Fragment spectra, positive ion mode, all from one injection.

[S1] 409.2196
123.041=284 | 163.073=140 "C8H12NaO2+" | 177.091=125 "C11H13O2+"
179.067=510 | 179.104=182 "C9H16NaO2+" | 181.083=222
193.085=247 | 195.100=214 | 209.079=159
223.093=251 "C10H16NaO4+ (loss of C10H18O3)" | 235.092=139 "C11H16NaO4+ (loss of C9H18O3)" | 235.127=110
237.109=999 | 291.159=156 "C17H23O4+ (loss of C3H11NaO3)" | 293.133=137
295.154=163 | 349.160=211 "C17H26NaO6+ (loss of C3H8O)" | 349.199=157 "C18H30NaO5+ (loss of C2H4O2)"
351.177=231 "C17H28NaO6+ (loss of C3H6O)" | 407.202=302 | 407.242=140
409.221=349 "C20H34NaO7+ (precursor)"
ID: Tentative composition C20H34NaO7+. The call may need more than this one scan. RT = 10.2 min

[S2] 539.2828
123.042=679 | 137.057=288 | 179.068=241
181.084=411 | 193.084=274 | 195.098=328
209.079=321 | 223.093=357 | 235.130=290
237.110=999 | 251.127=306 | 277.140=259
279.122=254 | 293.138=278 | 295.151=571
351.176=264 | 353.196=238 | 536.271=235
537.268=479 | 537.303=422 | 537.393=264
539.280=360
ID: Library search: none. Tentative formulas, best first: C26H44NaO10+ (score 0.11, explains 90%). RT = 10.4 min

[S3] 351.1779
123.040=88 | 137.061=68 | 163.074=62 "C8H12NaO2+ (loss of C9H16O4)"
179.067=186 | 181.084=101 | 193.084=120
219.102=69 | 223.093=141 "C10H16NaO4+ (loss of C7H12O2)" | 233.113=103 "C12H18NaO3+ (loss of C5H10O3)"
235.095=809 "C11H16NaO4+ (loss of C6H12O2)" | 237.108=241 | 249.108=57 "C12H18NaO4+ (loss of C5H10O2)"
291.121=92 "C14H20NaO5+ (loss of C3H8O)" | 291.152=130 | 292.163=103
293.137=999 | 294.141=213 | 295.124=111
349.163=244 | 349.188=170 | 349.243=91
351.179=435 "C17H28NaO6+ (precursor)"
ID: Likely formula C17H28O6 ([M+Na]+, ion C17H28NaO6+). RT = 10.1 min

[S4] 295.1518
90.980=39 | 95.045=31 | 123.042=127
137.056=83 | 158.191=28 | 177.084=38
179.068=999 | 180.071=64 | 181.083=52
195.100=307 | 207.099=39 | 221.117=28
223.094=33 | 235.094=155 "C11H16NaO4+ (loss of C3H8O)" | 235.130=90 "C12H20NaO3+ (loss of C2H4O2)"
236.096=48 | 237.109=963 | 238.113=93
277.138=25 | 293.139=97 | 293.171=72
295.151=169
ID: Tentative composition C14H24NaO5+. RT = 10.7 min.
Ranked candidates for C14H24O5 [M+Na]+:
- 1,2-bis[(4S)-2,2-dimethyl-1,3-dioxolan-4-yl]but-3-en-2-ol, C=CC(O)(CC1COC(C)(C)O1)C1COC(C)(C)O1 (16%)
- something else (84%)

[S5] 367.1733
121.063=285 "C6H10NaO+" | 123.042=373 | 137.057=195
179.069=620 | 179.105=130 "C9H16NaO2+ (loss of C8H12O5)" | 181.083=211
183.062=133 "C7H12NaO4+ (loss of C10H16O3)" | 193.083=201 | 195.102=140
197.077=153 | 209.077=213 | 223.095=174
235.093=115 "C11H16NaO4+ (loss of C6H12O3)" | 235.129=133 "C12H20NaO3+ (loss of C5H8O4)" | 237.109=999
238.115=125 | 251.086=105 | 307.151=140 "C15H24NaO5+ (loss of C2H4O2)"
309.165=170 | 365.162=155 | 365.195=257
367.171=185 "C17H28NaO7+ (precursor)"
ID: Likely formula C17H28O7 ([M+Na]+, ion C17H28NaO7+). A better scan would help confirm this. RT = 10.0 min

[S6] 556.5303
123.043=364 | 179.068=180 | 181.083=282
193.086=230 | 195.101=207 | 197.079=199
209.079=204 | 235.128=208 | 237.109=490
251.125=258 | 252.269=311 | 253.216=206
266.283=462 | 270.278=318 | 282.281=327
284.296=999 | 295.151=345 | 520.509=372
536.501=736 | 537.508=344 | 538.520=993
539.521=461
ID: Likely formula C34H69NO4 ([M+H]+, ion C34H70NO4+). RT = 10.2 min

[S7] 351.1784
123.043=147 | 163.074=70 "C8H12NaO2+ (loss of C9H16O4)" | 179.068=137
179.105=45 "C9H16NaO2+ (loss of C8H12O4)" | 181.083=92 | 193.083=201
195.100=71 | 223.093=53 "C10H16NaO4+ (loss of C7H12O2)" | 233.114=97 "C12H18NaO3+ (loss of C5H10O3)"
235.094=635 "C11H16NaO4+ (loss of C6H12O2)" | 235.130=60 "C12H20NaO3+ (loss of C5H8O3)" | 236.099=99
237.110=318 | 291.122=93 "C14H20NaO5+ (loss of C3H8O)" | 291.157=92 "C15H24NaO4+ (loss of C2H4O2)"
293.136=999 "C14H22NaO5+ (loss of C3H6O)" | 294.140=111 | 295.112=44
295.149=46 | 349.164=144 | 349.197=145
351.177=430 "C17H28NaO6+ (precursor)"
ID: Likely formula C17H28O6 ([M+Na]+, ion C17H28NaO6+). RT = 10.6 min

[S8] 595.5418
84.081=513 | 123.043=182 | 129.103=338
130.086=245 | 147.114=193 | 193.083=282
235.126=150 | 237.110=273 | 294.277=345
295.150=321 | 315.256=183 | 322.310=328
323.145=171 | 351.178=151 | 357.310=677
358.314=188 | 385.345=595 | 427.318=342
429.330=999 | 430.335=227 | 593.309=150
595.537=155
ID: Ion formula C36H71N2O4+; adduct and structure open. RT = 9.9 min

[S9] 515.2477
123.042=452 | 123.118=102 | 137.058=207
179.067=110 | 181.084=164 | 193.084=131
195.099=124 | 197.078=245 | 209.076=176
223.093=116 | 237.111=387 | 242.249=339 "C15H32NO+"
251.126=164 | 252.268=334 | 253.273=127
266.288=140 | 270.281=506 | 284.294=310
295.151=104 | 311.146=104 | 494.494=999
495.494=427
ID: Tentative composition C21H35N6O9+. The call may need more than this one scan. RT = 10.2 min

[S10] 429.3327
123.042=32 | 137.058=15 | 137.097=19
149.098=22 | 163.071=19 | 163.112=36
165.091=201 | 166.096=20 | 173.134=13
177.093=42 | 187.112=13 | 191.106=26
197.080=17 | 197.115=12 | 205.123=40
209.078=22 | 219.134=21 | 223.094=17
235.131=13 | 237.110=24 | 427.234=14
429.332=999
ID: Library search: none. No confident formula. Small ions: 173.134 C13H17+, 137.097 C9H13O+. RT = 9.8 min

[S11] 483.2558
123.042=678 | 179.067=297 | 179.106=169 "C11H15O2+"
181.084=487 | 193.084=293 | 195.100=306
209.080=270 | 223.093=329 "C10H16NaO4+" | 235.130=209 "C12H20NaO3+"
237.110=999 | 238.114=185 | 251.125=367 "C12H20NaO4+"
253.144=206 "C14H21O4+" | 267.119=207 "C12H20NaO5+" | 293.136=206 "C14H22NaO5+ (loss of C9H18O4)"
295.154=519 | 311.147=173 | 351.176=172 "C17H28NaO6+ (loss of C6H12O3)"
480.265=161 | 481.242=302 | 481.278=327
483.257=508 "C23H40NaO9+ (precursor)"
ID: Tentative composition C23H40NaO9+. A better scan would help confirm this. RT = 10.6 min

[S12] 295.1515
123.042=243 | 137.058=52 | 179.069=751
195.098=328 | 235.094=261 "C11H16NaO4+ (loss of C3H8O)" | 235.130=104 "C12H20NaO3+ (loss of C2H4O2)"
236.097=68 | 237.110=999 | 238.112=133
293.136=206 | 293.172=98 | 295.151=189
ID: Tentative composition C14H24NaO5+. RT = 9.7 min.
Ranked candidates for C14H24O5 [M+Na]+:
- 1,2-bis[(4S)-2,2-dimethyl-1,3-dioxolan-4-yl]but-3-en-2-ol, C=CC(O)(CC1COC(C)(C)O1)C1COC(C)(C)O1 (16%)
- something else (84%)

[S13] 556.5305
123.041=360 | 137.058=207 | 181.083=372
195.099=249 | 223.094=239 | 235.131=191
237.110=372 | 251.124=196 | 252.268=196 "C17H34N+"
264.268=999 "C18H34N+" | 266.284=360 "C18H36N+" | 270.279=235 "C17H36NO+"
282.279=722 "C18H36NO+" | 284.295=421 "C18H38NO+" | 295.153=188
300.290=569 "C18H38NO2+" | 318.300=180 "C18H40NO3+" | 520.508=300 "C34H66NO2+ (loss of 2 H2O)"
536.502=321 | 537.509=198 | 538.518=982 "C34H68NO3+ (loss of H2O)"
539.521=425
ID: A weak lead: Cer 34:0;O3, C34H69NO4, [M+H]+. RT = 10.2 min

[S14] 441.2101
121.063=202 "C6H10NaO+" | 123.041=608 | 137.058=272
163.073=141 "C8H12NaO2+" | 177.089=270 "C9H14NaO2+" | 179.067=297
181.084=428 | 193.084=374 | 195.100=366
197.078=209 | 209.078=237 | 223.094=292 "C10H16NaO4+"
235.128=278 | 237.110=999 | 251.125=424 "C12H20NaO4+ (loss of C8H14O5)"
253.104=140 "C11H18NaO5+ (loss of C9H16O4)" | 267.122=395 | 279.122=148 "C13H20NaO5+ (loss of C7H14O4)"
295.152=325 | 311.144=217 | 381.189=162 "C18H30NaO7+ (loss of C2H4O2)"
439.228=318
ID: Likely formula C20H34O9 ([M+Na]+, ion C20H34NaO9+). RT = 10.6 min

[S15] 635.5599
123.042=68 | 179.067=34 | 181.085=43
193.084=33 | 197.079=36 | 221.112=26
237.114=32 | 293.136=27 | 295.153=42
311.148=27 | 323.144=26 | 327.139=29
337.163=31 | 349.268=57 | 351.181=38
351.287=446 "C22H39O3+" | 352.292=110 | 457.367=35
632.539=42 | 633.331=33 | 633.538=144
635.559=999 "C40H75O5+ (precursor)"
ID: Tentative composition C40H75O5+. RT = 10.4 min

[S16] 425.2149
123.042=569 | 137.057=269 | 151.070=193
165.092=200 "C10H13O2+" | 179.067=466 | 181.083=288
193.083=229 | 195.101=242 | 197.079=273
209.077=164 | 223.092=154 | 235.132=159
237.109=999 | 238.115=224 | 251.125=166 "C12H20NaO4+ (loss of C8H14O4)"
267.120=199 "C12H20NaO5+ (loss of C8H14O3)" | 295.152=301 | 307.150=168 "C15H24NaO5+ (loss of C5H10O3)"
365.194=251 "C18H30NaO6+ (loss of C2H4O2)" | 423.195=187 | 423.237=215
425.211=238 "C20H34NaO8+ (precursor)"
ID: Likely formula C20H34O8 ([M+Na]+, ion C20H34NaO8+). RT = 9.9 min

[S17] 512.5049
109.101=110 "C8H13+" | 123.041=311 | 137.057=152
181.084=175 | 193.084=132 | 197.079=129
209.079=191 | 223.095=119 | 228.234=124 "C14H30NO+"
237.109=315 | 242.249=494 "C15H32NO+" | 251.124=130
252.270=431 "C17H34N+" | 266.286=202 "C18H36N+" | 267.119=145
269.138=120 | 270.279=767 "C17H36NO+" | 271.283=137
284.294=194 "C18H38NO+" | 443.346=154 | 494.493=999 "C32H64NO2+ (loss of H2O)"
495.496=366
ID: Likely formula C32H65NO3 ([M+H]+, ion C32H66NO3+). Likely class: Sphingolipids. RT = 10.2 min

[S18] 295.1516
123.041=232 | 123.079=34 | 153.054=32
165.049=38 | 179.068=905 | 180.072=84
181.081=63 | 195.097=197 | 196.103=51
223.097=38 | 235.089=146 | 235.131=126 "C12H20NaO3+ (loss of C2H4O2)"
236.097=70 | 237.110=999 | 238.110=66
254.287=31 | 293.136=133 | 295.151=221
ID: Tentative composition C14H24NaO5+. RT = 10.2 min.
Ranked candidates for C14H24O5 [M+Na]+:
- 1,2-bis[(4S)-2,2-dimethyl-1,3-dioxolan-4-yl]but-3-en-2-ol, C=CC(O)(CC1COC(C)(C)O1)C1COC(C)(C)O1 (16%)
- something else (84%)

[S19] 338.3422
69.070=551 "C5H9+" | 81.071=441 "C6H9+" | 83.086=780 "C6H11+"
93.070=560 "C7H9+" | 95.086=751 "C7H11+" | 97.065=439 "C6H9O+"
97.101=999 "C7H13+" | 100.076=644 "C5H10NO+" | 107.086=631 "C8H11+"
109.101=415 "C8H13+" | 111.080=479 "C7H11O+" | 111.117=419 "C8H15+"
114.091=610 "C6H12NO+" | 121.101=488 "C9H13+" | 128.107=313 "C7H14NO+"
135.117=826 "C10H15+" | 139.112=385 "C9H15O+ (loss of C13H29N)" | 149.132=553 "C11H17+ (loss of C11H27NO)"
163.148=366 "C12H19+ (loss of C10H25NO)" | 303.303=313 "C22H39+ (loss of H2O + NH3)" | 321.318=314
338.342=499 "C22H44NO+ (precursor)"
ID: Likely formula C22H43NO ([M+H]+, ion C22H44NO+). Likely class: Fatty Acyls. RT = 9.6 min

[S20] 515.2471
123.042=474 | 137.057=272 | 177.088=148 "C9H14NaO2+"
181.083=357 | 193.085=182 | 195.099=155
197.077=214 | 209.078=229 | 228.232=240
237.111=483 | 242.248=167 | 252.271=238
255.121=190 | 256.264=240 | 266.287=303
267.119=186 | 270.279=371 | 284.294=297
311.148=168 | 325.167=166 "C17H25O6+ (loss of C6H15NaO5)" | 494.493=999
495.499=363
ID: Tentative composition C23H40NaO11+. A better scan would help confirm this. RT = 10.3 min

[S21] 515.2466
121.063=191 "C6H10NaO+" | 123.042=999 | 137.057=441
177.088=190 "C9H14NaO2+" | 179.068=336 | 181.083=452
193.083=521 | 195.099=260 | 197.078=540
209.079=224 | 211.092=173 | 223.094=234 "C10H16NaO4+"
237.109=765 | 251.123=369 | 267.118=226 "C21H15+"
269.135=187 "C12H22NaO5+" | 295.151=339 | 311.148=278
325.159=231 | 457.362=837 | 513.269=199
515.249=195 "C23H40NaO11+ (precursor)"
ID: Likely formula C23H40O11 ([M+Na]+, ion C23H40NaO11+). A better scan would help confirm this. RT = 10.4 min

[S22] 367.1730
121.063=303 "C6H10NaO+" | 123.041=295 | 137.058=259
165.053=113 "C7H10NaO3+" | 177.089=117 "C9H14NaO2+ (loss of C8H14O5)" | 179.068=456
181.085=206 | 183.063=145 "C7H12NaO4+ (loss of C10H16O3)" | 193.085=252
195.099=282 | 209.079=179 | 221.117=108 "C13H17O3+ (loss of C4H11NaO4)"
223.095=196 "C10H16NaO4+ (loss of C7H12O3)" | 235.130=196 "C12H20NaO3+ (loss of C5H8O4)" | 237.110=999
238.114=130 | 251.125=138 "C12H20NaO4+ (loss of C5H8O3)" | 307.151=149 "C15H24NaO5+ (loss of C2H4O2)"
309.132=135 | 309.165=158 "C15H26NaO5+ (loss of C2H2O2)" | 365.194=213
367.168=194
ID: Likely formula C17H28O7 ([M+Na]+, ion C17H28NaO7+). A better scan would help confirm this. RT = 10.6 min

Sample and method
Sample origin: Ceratotherium simum simum
MS platform: maXis
Preparation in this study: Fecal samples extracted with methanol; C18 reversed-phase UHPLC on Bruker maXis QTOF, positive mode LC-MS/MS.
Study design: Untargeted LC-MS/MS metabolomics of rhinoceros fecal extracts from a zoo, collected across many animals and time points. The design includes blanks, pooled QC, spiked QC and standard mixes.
Material: feces
Extract: methanol
Method: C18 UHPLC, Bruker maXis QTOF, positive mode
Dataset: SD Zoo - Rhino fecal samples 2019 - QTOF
